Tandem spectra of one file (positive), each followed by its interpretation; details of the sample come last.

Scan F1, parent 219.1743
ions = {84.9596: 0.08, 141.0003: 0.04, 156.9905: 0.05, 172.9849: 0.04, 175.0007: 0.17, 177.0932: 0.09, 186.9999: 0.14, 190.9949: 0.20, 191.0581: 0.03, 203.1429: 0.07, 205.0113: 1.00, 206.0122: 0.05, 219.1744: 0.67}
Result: Tentative composition C15H23O+. Much of the strong signal is not assigned to this ion. Retention time: 12.0 min.

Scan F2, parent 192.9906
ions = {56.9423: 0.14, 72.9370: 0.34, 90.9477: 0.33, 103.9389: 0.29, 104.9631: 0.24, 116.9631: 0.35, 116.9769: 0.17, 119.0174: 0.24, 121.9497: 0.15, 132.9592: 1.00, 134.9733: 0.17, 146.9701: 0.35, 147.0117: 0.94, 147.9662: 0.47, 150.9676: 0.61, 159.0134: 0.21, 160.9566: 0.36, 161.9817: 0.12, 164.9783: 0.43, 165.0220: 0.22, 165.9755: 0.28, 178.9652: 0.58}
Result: Reads as inorganic or metal-containing ion. Retention time: 12.0 min.

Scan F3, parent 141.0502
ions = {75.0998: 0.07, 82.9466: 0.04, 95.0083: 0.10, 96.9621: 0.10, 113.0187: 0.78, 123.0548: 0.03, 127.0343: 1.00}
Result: Neutral losses: C2H4 to 113.0187, C2H6O to 95.0083. Retention time: 12.1 min.

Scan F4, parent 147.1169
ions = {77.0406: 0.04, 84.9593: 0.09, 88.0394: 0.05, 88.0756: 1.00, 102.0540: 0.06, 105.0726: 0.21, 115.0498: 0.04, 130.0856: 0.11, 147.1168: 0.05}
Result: No annotation. Retention time: 12.3 min.

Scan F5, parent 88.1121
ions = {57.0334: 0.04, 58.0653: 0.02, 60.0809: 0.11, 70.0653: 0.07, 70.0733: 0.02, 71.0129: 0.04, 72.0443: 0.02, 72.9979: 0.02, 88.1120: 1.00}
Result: Likely formula C5H13N ([M+H]+, ion C5H14N+). Retention time: 12.3 min.

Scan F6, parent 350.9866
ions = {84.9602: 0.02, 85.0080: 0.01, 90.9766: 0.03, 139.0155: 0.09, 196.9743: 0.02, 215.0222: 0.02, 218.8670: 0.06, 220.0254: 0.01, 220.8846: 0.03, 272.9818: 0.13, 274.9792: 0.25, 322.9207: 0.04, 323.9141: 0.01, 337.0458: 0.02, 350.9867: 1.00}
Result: Reads as inorganic or metal-containing ion. Retention time: 12.3 min.

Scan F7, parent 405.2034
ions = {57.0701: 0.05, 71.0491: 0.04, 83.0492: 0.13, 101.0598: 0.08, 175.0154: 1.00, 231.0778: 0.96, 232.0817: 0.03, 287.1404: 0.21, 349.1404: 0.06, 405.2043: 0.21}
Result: Candidate ion formulas, none certain: C24H30NaO4+, score 0.23. Retention time: 12.4 min.

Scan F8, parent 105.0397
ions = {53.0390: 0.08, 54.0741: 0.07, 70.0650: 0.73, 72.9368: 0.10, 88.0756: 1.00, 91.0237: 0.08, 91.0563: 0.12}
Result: Unknown. Retention time: 12.5 min.

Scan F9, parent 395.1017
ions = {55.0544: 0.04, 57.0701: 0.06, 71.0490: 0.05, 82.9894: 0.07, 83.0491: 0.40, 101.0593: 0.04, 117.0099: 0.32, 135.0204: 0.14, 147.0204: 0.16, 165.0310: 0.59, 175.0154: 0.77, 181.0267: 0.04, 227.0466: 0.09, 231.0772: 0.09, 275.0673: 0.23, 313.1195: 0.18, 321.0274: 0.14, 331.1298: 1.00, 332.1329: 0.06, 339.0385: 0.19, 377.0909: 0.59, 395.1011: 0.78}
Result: Neutral losses: H2O to 377.0909, C4H8 to 339.0385. Candidate ion formulas, none certain: C15H25O8P2+, score 0.80; C20H21NaO5P+, score 0.09. Top candidate: [M+H]+ of C15H24O8P2. If C15H25O8P2+: assigned ions: 377.0909 C15H23O7P2+, 339.0385 C11H17O8P2+, 321.0274 C11H15O7P2+, 313.1195 C15H22O5P+, 231.0772 C10H16O4P+, 227.0466 C10H12O4P+, 175.0154 C6H8O4P+, 165.0310 C5H10O4P+, 147.0204 C5H8O3P+, 135.0204 C4H8O3P+, 83.0491 C5H7O+, 82.9894 H4O3P+, 71.0490 C4H7O+, 57.0701 C4H9+, 55.0544 C4H7+. Retention time: 12.7 min.

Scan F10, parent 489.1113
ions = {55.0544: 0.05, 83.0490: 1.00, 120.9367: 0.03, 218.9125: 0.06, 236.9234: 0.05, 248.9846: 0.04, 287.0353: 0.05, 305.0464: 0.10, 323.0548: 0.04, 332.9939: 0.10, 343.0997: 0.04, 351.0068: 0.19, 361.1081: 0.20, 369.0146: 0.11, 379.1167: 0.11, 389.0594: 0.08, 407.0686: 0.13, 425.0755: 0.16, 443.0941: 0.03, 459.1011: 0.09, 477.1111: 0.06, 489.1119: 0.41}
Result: Unassigned. Retention time: 12.7 min.

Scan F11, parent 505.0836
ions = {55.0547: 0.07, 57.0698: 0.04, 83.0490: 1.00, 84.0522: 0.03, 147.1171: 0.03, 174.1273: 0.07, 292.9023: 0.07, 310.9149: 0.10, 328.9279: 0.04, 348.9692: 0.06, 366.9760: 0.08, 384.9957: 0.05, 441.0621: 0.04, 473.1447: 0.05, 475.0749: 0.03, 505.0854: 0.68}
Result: No annotation. Retention time: 12.7 min.

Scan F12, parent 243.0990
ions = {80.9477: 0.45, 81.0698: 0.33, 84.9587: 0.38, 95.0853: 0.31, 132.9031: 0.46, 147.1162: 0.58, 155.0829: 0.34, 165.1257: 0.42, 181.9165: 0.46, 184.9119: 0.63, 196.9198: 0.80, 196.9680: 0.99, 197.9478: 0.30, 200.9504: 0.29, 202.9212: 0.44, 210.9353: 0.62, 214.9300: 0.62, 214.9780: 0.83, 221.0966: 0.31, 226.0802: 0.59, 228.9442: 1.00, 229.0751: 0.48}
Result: No confident match or formula. Retention time: 12.7 min.

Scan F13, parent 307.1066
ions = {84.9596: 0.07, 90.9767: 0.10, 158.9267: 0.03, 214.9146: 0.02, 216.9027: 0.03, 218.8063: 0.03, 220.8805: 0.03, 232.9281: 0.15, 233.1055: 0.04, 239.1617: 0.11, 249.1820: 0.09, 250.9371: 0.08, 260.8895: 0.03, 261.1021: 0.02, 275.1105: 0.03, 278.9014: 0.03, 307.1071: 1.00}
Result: Neutral losses: CH2O2 to 261.1021, C2H2O3 to 233.1055. Retention time: 12.9 min.

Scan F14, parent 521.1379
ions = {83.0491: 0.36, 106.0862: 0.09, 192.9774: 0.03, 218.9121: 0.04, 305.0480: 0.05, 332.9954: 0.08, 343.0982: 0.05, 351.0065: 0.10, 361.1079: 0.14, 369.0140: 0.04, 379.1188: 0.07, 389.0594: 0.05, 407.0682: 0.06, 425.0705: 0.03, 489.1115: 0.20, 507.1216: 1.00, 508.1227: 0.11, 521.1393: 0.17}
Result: Neutral losses: CH4O to 489.1115. Retention time: 13.0 min.

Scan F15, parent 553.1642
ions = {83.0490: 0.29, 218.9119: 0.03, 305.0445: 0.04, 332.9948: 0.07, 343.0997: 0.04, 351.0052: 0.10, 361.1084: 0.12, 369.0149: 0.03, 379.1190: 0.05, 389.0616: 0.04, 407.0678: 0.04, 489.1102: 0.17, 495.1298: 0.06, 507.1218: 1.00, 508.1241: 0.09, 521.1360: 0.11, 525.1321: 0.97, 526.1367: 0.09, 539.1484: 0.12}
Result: Neutral losses: C2H4 to 525.1321, C2H6O to 507.1218. Retention time: 13.0 min.

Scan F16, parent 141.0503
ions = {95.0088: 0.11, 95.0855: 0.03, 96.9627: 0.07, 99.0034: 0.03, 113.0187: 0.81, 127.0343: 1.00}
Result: Neutral losses: C2H4 to 113.0187, C2H6O to 95.0088. Retention time: 13.0 min.

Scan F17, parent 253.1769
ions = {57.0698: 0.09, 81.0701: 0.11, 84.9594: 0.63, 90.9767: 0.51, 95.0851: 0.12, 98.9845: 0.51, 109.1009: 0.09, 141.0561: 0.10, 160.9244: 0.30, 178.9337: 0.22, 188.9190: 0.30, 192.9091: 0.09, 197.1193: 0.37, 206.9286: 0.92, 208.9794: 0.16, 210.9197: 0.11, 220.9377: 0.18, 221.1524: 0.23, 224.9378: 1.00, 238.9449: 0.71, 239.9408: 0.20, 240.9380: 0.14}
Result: Unassigned. Retention time: 13.1 min.

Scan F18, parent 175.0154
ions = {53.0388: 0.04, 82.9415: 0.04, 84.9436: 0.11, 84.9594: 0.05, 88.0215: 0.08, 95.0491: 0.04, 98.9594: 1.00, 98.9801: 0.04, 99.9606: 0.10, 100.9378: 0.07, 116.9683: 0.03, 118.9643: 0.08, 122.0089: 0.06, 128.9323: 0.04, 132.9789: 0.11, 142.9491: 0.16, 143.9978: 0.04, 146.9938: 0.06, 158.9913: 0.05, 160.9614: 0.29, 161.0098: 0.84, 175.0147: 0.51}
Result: Reads as inorganic or metal-containing ion. Retention time: 13.3 min.

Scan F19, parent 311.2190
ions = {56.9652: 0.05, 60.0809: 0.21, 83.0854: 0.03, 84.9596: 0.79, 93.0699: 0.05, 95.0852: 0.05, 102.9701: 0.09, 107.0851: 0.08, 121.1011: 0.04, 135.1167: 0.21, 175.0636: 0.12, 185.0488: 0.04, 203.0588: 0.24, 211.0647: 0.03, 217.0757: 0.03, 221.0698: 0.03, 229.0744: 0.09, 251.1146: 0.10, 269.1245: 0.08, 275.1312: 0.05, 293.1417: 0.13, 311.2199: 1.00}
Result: No confident match or formula. Retention time: 13.5 min.

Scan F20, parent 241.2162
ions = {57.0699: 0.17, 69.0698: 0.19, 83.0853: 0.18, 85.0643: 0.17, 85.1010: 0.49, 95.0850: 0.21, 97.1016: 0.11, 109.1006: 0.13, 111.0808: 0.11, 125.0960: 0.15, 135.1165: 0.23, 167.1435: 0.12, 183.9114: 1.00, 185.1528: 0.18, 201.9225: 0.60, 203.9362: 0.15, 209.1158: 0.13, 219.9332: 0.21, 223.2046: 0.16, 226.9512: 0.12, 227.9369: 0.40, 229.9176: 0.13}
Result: Likely formula C15H28O2 ([M+H]+, ion C15H29O2+). Retention time: 13.5 min.

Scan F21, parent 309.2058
ions = {57.0700: (0.07, "C4H9+"), 85.0283: (0.63, "C4H5O2+"), 87.0442: (0.08, "C4H7O2+"), 115.0389: (0.81, "C5H7O3+"), 133.1021: 0.05, 161.0966: (0.09, "C11H13O+"), 165.0552: (0.07, "C9H9O3+"), 175.1113: (0.28, "C12H15O+"), 193.1215: (0.15, "C12H17O2+"), 203.1068: 0.11, 207.8869: 0.07, 217.9035: 0.08, 221.1169: (1.00, "C13H17O3+ (loss of C5H12O)"), 221.1629: 0.05, 253.1441: (0.20, "C14H21O4+ (loss of C4H8)"), 262.9347: 0.16, 263.8771: 0.09, 277.1778: 0.12, 280.9436: 0.06, 281.0914: 0.05, 291.1965: 0.05, 309.2041: (0.99, "precursor")}
Result: Likely formula C18H28O4 ([M+H]+, ion C18H29O4+). Retention time: 13.6 min.

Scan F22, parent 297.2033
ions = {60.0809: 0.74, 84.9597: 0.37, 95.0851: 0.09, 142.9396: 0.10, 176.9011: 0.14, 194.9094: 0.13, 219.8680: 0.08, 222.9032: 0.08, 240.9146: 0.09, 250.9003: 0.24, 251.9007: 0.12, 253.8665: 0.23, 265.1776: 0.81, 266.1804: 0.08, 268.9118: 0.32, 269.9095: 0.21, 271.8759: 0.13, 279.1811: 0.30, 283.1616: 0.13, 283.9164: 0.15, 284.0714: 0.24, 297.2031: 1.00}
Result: Neutral losses: CH4O to 265.1776. Retention time: 13.6 min.

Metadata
Species: Mus musculus
MS platform: Q Exactive HF
Material: pancreatic islets
Title: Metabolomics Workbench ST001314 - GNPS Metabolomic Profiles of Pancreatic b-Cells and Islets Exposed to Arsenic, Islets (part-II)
